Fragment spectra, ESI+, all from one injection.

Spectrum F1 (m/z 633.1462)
97.0287;7 [C5H5O2+],143.0022;5,145.0421;5,168.9722;5 [C4H2NaO6+],169.0343;4 [C4H9O7+],169.9594;4,185.0079;7 [C7H5O6+],261.0352;4,270.0388;4,298.3185;5,303.0517;17,304.0481;5,324.0222;11,325.0288;6,326.0323;7,331.0986;44,334.0550;8,359.0094;11,365.0693;4,377.0196;11,437.7663;4,485.0327;7 [C20H14NaO13+],485.0849;4,487.0706;6,495.0339;5,568.6624;4,631.0954;5,633.1419;100 [C27H30NaO16+ (precursor)]
Annotation: Tentative composition C27H30NaO16+. Confidence 0.87. RT = 204 s.
Candidates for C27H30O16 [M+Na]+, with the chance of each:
  RUTIN, CC1OC(OCC2OC(Oc3c(-c4ccc(O)c(O)c4)oc4cc(O)cc(O)c4c3=O)C(O)C(O)C2O)C(O)C(O)C1O, p=0.07
  CC1OC(OC2C(O)C(CO)OC(Oc3cc(O)c4c(=O)c(O)c(-c5ccc(O)c(O)c5)oc4c3)C2O)C(O)C(O)C1O, p=0.06
  CC1OC(OC2C(Oc3c(O)cc4oc(-c5ccc(O)cc5)c(O)c(=O)c4c3O)OC(CO)C(O)C2O)C(O)C(O)C1O, p=0.05
  O=c1c(OC2OC(COC3CC(O)C(O)C(CO)O3)C(O)C(O)C2O)c(-c2ccc(O)c(O)c2)oc2cc(O)cc(O)c12, p=0.04
  CC1OC(OCC2(O)COC(Oc3c(-c4ccc(O)c(O)c4)oc4cc(O)cc(O)c4c3=O)C(O)C2O)C(O)C(O)C1O, p=0.04
  none of these, p=0.74

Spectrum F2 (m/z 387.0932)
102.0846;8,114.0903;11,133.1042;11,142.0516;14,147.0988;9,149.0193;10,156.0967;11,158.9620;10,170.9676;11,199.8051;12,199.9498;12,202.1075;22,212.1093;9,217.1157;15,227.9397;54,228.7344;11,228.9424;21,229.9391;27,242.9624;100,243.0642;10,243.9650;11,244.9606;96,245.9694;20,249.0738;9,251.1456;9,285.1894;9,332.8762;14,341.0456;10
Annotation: Ion C16H24BrN2O4+, likely [M+H]+ of C16H23BrN2O4; structure open. Some main peaks are unassigned, so the spectrum may be mixed. RT = 209 s

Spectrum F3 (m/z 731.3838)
119.8723;16,133.9783;11,241.0576;10,270.9650;13,338.1042;9,359.1714;13,360.1855;13 [C17H27N3NaO4+],361.0208;12,362.8801;12,368.8840;13,373.8473;11,377.1827;100,378.1931;15,395.2025;9,397.8223;13,408.7783;10,434.9597;10,476.9697;10,485.2733;9,500.7631;10,503.1504;9,518.9190;8,536.7709;9,554.8217;12,560.8342;7,572.8182;9,661.0473;7,729.4093;13
Annotation: Tentative composition C42H52N4NaO6+. This ion alone may not settle the call. Confidence 0.72. RT = 214 s

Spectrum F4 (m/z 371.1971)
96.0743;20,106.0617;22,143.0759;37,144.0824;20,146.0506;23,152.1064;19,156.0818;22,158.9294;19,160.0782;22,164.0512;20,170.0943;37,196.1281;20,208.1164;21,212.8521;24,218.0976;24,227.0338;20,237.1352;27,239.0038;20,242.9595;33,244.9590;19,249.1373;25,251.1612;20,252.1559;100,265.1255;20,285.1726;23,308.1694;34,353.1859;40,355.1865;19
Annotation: Tentative composition C21H27N2O4+. A better scan would help confirm this. Some main peaks are unassigned, so the spectrum may be mixed. RT = 218 s

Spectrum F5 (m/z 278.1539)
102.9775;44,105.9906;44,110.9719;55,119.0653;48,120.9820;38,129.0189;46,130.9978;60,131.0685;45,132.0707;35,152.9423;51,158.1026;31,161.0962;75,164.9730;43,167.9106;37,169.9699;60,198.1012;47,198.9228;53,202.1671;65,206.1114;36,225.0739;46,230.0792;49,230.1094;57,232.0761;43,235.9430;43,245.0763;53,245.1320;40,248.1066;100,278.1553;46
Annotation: Tentative composition C19H20NO+. This ion alone may not settle the call. Some main peaks are unassigned, so the spectrum may be mixed. RT = 234 s

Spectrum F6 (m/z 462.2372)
70.9785;37,109.0408;28 [C5H5N2O+],110.0972;30 [C7H12N+],111.1019;26,123.0596;32,147.0585;53 [C10H8F+],159.0625;34 [C8H9F2O+],173.0729;63,184.0794;28,199.9093;33,201.0922;30,204.0647;29,212.7592;27,243.0949;32,251.1173;29 [C16H15N2O+],262.1330;27,274.1362;29,302.8425;29,326.1703;29 [C21H22F2N+],327.2318;26,327.7037;28,328.1833;34,328.1961;49,328.2092;38 [C21H27FNO+],331.1971;31 [C20H25F2N2+],378.0927;29,401.6626;38,462.2315;100 [C28H30F2N3O+ (precursor)]
Annotation: Tentative composition C28H30F2N3O+. Confidence 0.88. RT = 249 s

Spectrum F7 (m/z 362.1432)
85.9793;34,95.0451;37,112.0060;43 [CH6NO3S+],119.0458;33,132.0582;51,135.0055;33,136.9064;26,137.0043;42 [C7H5OS+],138.0008;26 [C6H4NOS+],139.0194;41 [C7H7OS+],145.0830;32,146.1061;31,150.0637;34,163.0206;39 [C9H7OS+],165.0348;100,167.0400;51,174.1472;27,202.1031;42,208.0746;58 [C14H10NO+],216.1259;41,226.9831;45,230.9284;25,271.1586;32,273.1287;42 [C17H21OS+],284.9142;32,288.1149;46,295.1781;28,306.1631;26
Annotation: [M+H]+ of C19H23NO4S, probably Benoxathian, COc1cccc(OC)c1OCCNCC1CSc2ccccc2O1. Confidence 0.83. RT = 253 s.
Candidates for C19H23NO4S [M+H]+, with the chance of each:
  Benoxathian, COc1cccc(OC)c1OCCNCC1CSc2ccccc2O1, p=0.83
  none of these, p=0.17

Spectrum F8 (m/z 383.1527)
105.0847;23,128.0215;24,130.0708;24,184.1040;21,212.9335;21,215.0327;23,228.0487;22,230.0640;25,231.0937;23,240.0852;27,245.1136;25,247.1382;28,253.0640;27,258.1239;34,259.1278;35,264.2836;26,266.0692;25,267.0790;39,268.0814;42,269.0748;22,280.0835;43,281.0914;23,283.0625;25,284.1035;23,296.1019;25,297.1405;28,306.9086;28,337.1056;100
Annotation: Ion C22H24ClN2O2+, likely [M+H]+ of C22H23ClN2O2; structure open. Some main peaks are unassigned, so the spectrum may be mixed. RT = 267 s

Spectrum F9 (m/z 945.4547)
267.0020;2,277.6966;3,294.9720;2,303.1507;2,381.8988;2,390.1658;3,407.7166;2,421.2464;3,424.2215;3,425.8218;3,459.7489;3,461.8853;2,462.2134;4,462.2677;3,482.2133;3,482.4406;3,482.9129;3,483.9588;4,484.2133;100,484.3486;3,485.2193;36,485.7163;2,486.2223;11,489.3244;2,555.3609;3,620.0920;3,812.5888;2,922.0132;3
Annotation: Tentatively pimozide, O=c1[nH]c2ccccc2n1C1CCN(CCCC(c2ccc(F)cc2)c2ccc(F)cc2)CC1 or a related isomer (C28H29F2N3O, [2M+Na]+). This ion alone may not settle the call. Confidence 0.53. RT = 276 s

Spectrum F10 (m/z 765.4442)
132.9895;8,226.9559;6,239.8817;8,253.0419;7,287.0952;9,301.1027;7 [C24H13+],309.1268;7,332.9055;6,333.1452;7,339.9146;9,341.7997;7,373.2204;7 [C23H30N2NaO+],378.6502;7,382.8369;8,394.1627;6,394.2112;100,395.2148;22,396.2194;6,397.3184;7,398.2434;7,451.7988;6,479.0325;7,490.0513;7,546.0242;7,569.7499;8,574.0004;6,668.1387;7,680.4551;6
Annotation: Tentatively tamoxifen, CCC(=C(c1ccccc1)c1ccc(OCCN(C)C)cc1)c1ccccc1 or a related isomer (C26H29NO, [2M+Na]+). This ion alone may not settle the call. Confidence 0.53. RT = 306 s

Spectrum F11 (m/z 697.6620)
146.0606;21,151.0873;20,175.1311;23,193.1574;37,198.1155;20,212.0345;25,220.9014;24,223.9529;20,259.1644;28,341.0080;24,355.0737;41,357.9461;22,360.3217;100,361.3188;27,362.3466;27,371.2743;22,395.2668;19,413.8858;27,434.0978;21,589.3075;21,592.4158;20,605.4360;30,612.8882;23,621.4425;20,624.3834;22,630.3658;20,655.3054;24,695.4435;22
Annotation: Tentative composition C44H86N2NaO2+. A better scan would help confirm this. Some main peaks are unassigned, so the spectrum may be mixed. RT = 500 s

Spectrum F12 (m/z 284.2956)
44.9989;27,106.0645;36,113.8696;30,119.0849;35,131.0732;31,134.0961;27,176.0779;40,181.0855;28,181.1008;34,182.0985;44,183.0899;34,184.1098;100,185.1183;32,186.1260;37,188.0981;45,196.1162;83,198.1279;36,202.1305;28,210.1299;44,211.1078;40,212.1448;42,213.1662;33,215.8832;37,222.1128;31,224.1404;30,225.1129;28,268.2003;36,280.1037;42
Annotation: Tentative composition C18H38NO+. Some main peaks are unassigned, so the spectrum may be mixed. RT = 502 s

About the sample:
Mass spectrometer: maXis
Preparation in this study: Stock compounds (10 mM DMSO) pooled per row into methanol, diluted to 10 µM; Kinetex C18 column, 7 min water-acetonitrile gradient with 0.1% formic acid; Bruker maXis qTOF, positive ESI, data-dependent MS/MS.
Extract: methanol
Run type: standard
Dose: 10 µM
Study: NIH Pharmacologically Active Library
